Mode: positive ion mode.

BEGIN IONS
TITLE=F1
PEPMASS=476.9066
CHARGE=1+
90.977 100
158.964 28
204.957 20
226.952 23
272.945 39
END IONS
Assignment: Likely inorganic or metal-containing ion. RT 0.7 min.

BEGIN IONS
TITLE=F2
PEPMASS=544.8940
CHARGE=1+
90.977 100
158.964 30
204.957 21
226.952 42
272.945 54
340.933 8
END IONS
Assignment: Likely inorganic or metal-containing ion. RT 0.7 min.

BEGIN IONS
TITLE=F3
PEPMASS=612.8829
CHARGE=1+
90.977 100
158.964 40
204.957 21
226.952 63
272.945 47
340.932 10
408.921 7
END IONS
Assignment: Likely inorganic or metal-containing ion. RT 0.7 min.

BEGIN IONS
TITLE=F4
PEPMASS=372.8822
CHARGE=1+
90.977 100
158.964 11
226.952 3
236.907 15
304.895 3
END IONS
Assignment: Likely inorganic or metal-containing ion. RT 0.7 min.

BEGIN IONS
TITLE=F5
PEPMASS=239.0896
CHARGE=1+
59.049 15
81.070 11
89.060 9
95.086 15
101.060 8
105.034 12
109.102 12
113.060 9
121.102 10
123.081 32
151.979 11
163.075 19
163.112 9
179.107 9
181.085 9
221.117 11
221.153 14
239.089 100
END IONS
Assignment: Tentative composition C10H16NaO5+. The call may need more than this one scan. RT 0.7 min.
Annotated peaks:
  m/z 59.049 C3H7O+
  m/z 81.070 C6H9+
  m/z 89.060 C4H9O2+
  m/z 95.086 C7H11+
  m/z 101.060 C5H9O2+
  m/z 105.034 C7H5O+
  m/z 109.102 C8H13+
  m/z 113.060 C6H9O2+
  m/z 163.075 C10H11O2+
  m/z 181.085 C10H13O3+
  m/z 239.089 C10H16NaO5+ precursor

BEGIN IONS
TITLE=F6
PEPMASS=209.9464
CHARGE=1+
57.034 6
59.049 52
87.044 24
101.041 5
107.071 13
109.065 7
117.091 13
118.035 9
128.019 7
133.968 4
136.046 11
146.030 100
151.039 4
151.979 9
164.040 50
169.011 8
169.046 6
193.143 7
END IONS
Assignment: Unassigned. RT 0.7 min.

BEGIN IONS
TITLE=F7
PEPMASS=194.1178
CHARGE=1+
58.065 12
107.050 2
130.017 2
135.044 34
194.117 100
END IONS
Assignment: [M]+ of C11H16NO2; a weak lead is (4-carboxyphenyl)methyl-trimethylazanium, C[N+](C)(C)Cc1ccc(C(=O)O)cc1 or something close to it. RT 0.8 min.
Annotated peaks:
  m/z 58.065 C3H8N+
  m/z 107.050 C7H7O+
  m/z 135.044 C8H7O2+
  m/z 194.117 C11H16NO2+ precursor
Possible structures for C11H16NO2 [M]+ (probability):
  (4-carboxyphenyl)methyl-trimethylazanium, C[N+](C)(C)Cc1ccc(C(=O)O)cc1 (35%)
  (3-carboxyphenyl)methyl-trimethylazanium, C[N+](C)(C)Cc1cccc(C(=O)O)c1 (6%)
  not listed (59%)

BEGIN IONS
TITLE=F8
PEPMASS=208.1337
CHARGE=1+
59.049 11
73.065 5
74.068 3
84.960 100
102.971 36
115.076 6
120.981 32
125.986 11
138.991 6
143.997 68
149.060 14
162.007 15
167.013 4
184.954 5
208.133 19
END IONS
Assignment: Tentative composition C12H18NO2+. Much of the strong signal is not assigned to this ion. RT 0.8 min.

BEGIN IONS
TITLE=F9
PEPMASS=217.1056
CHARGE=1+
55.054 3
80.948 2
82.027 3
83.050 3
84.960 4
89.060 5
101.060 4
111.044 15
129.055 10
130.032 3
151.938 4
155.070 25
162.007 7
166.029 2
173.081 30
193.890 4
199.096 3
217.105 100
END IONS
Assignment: Tentative composition C9H14N4NaO+. The call may need more than this one scan. RT 0.8 min.

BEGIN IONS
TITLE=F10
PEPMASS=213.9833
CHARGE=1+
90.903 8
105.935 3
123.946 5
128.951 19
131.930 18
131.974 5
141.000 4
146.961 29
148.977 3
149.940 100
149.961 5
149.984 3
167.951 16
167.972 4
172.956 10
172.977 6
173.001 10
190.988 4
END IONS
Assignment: Likely inorganic or metal-containing ion. RT 0.8 min.

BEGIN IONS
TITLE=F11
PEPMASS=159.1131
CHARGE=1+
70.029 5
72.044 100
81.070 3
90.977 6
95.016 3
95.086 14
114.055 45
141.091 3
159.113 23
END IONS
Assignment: [M+H]+ of C7H14N2O2; best candidate, uncertain: N,N-dimethylmorpholine-4-carboxamide, CN(C)C(=O)N1CCOCC1. Likely class: Oxazinanes. RT 0.8 min.
Annotated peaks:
  m/z 70.029 C3H4NO+
  m/z 72.044 C3H6NO+
  m/z 114.055 C5H8NO2+
  m/z 159.113 C7H15N2O2+ precursor
Possible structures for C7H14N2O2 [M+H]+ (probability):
  N,N-dimethylmorpholine-4-carboxamide, CN(C)C(=O)N1CCOCC1 (61%)
  not listed (39%)

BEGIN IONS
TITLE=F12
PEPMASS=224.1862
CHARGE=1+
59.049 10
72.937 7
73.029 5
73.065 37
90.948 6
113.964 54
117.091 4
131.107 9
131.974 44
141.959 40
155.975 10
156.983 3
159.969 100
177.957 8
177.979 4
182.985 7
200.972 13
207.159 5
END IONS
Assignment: Composition C10H26NO4+; not identified further. Much of the strong signal is not assigned to this ion. RT 0.9 min.

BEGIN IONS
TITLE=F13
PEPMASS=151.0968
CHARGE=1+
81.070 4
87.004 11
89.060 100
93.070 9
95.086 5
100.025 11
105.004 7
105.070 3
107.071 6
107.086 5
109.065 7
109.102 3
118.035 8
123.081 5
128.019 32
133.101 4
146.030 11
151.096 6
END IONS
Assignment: [M+H]+ of C6H14O4; a weak lead is Triethylene glycol, OCCOCCOCCO or something close to it. Likely class: Organooxygen compounds. RT 0.9 min.
Annotated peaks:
  m/z 89.060 C4H9O2+
  m/z 107.071 C4H11O3+
  m/z 151.096 C6H15O4+ precursor
Possible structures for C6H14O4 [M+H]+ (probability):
  Triethylene glycol, OCCOCCOCCO (47%)
  not listed (53%)

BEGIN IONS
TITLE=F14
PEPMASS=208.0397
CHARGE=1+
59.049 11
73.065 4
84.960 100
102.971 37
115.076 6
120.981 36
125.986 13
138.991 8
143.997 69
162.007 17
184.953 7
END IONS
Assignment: Reads as calcium adduct ion (CaC7H10N3O2+). RT 0.9 min.

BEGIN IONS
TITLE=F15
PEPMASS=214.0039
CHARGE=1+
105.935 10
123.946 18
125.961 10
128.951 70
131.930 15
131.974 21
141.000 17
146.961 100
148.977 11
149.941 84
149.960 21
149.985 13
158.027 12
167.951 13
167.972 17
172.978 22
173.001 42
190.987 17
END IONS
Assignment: Likely inorganic or metal-containing ion. RT 0.9 min.

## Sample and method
MS platform: Q Exactive
Run type: blank
Method: positive mode, Q Exactive, MS2 DDA
Project: DOM LCMS Interlab Ring Trial - Lab 2
Tags: Interlab DOM LCMS ring trial
